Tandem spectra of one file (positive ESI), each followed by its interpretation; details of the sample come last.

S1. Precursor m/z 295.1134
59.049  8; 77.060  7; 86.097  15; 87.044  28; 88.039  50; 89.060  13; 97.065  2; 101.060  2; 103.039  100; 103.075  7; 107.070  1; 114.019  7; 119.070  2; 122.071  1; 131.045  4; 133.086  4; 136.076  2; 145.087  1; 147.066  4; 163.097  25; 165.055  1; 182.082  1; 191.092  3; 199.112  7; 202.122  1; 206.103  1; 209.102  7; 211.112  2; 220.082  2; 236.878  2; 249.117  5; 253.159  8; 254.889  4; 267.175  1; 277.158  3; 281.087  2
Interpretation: Formula candidates: C10H19N2O8+ (score 0.69, explains 83%). The first would be C10H18N2O8 as [M+H]+. Under C10H19N2O8+: peaks explained: 209.102 C8H17O6+, 163.097 C7H15O4+, 133.086 C6H13O3+, 131.045 C4H7N2O3+, 114.019 C4H4NO3+, 103.075 C5H11O2+, 103.039 C4H7O3+, 89.060 C4H9O2+, 88.039 C3H6NO2+, 87.044 C4H7O2+, 86.097 C5H12N+, 77.060 C3H9O2+, 59.049 C3H7O+. Eluted at 10.1 min.

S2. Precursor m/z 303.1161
152.071  2; 169.098  1; 179.082  5 "C9H11N2O2+ (loss of CH9NaO5)"; 214.144  1; 217.105  100 "C8H18NaO5+ (loss of C2H2N2O2)"; 243.135  1; 257.080  1; 260.110  8 "C9H19NNaO6+ (loss of HNCO)"; 261.145  2; 276.163  1; 285.124  3; 285.148  1; 286.090  81 "C10H17NNaO7+ (loss of NH3)"; 303.117  37 "C10H20N2NaO7+ precursor"
Interpretation: Ion C10H20N2NaO7+, likely [M+Na]+ of C10H20N2O7; structure open. Likely class: Carboxylic acids and derivatives. This ion alone may not settle the call. Estimated probability 0.89. Eluted at 10.1 min.

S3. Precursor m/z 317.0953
70.065  3; 72.081  1; 81.034  2; 109.076  1; 110.097  1; 124.112  21; 125.116  23; 129.052  2; 141.139  1; 142.142  1; 148.040  5 "C8H6NO2+ (loss of C8H11NOS)"; 149.043  5 "C9H9S+ (loss of C7H8N2O3)"; 176.045  4; 177.049  4 "C9H9N2S+ (loss of C7H8O3)"; 191.104  61; 231.084  100 "C14H15OS+ (loss of C2H2N2O2)"; 255.135  2; 267.088  1; 271.131  6; 271.145  1; 275.133  4; 281.114  1; 285.106  1; 289.174  2; 299.104  1; 299.140  2; 300.069  59 "C16H14NO3S+ (loss of NH3)"
Interpretation: Tentative composition C16H17N2O3S+. Estimated probability 0.68. Eluted at 10.1 min.
Possible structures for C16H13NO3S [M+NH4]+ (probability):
Nilino-1-naphthalenesulfonic acid, O=S(=O)(O)c1cccc2cccc(Nc3ccccc3)c12 22%
not listed 78%

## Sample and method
Mass spectrometer: Q Exactive HF
Sample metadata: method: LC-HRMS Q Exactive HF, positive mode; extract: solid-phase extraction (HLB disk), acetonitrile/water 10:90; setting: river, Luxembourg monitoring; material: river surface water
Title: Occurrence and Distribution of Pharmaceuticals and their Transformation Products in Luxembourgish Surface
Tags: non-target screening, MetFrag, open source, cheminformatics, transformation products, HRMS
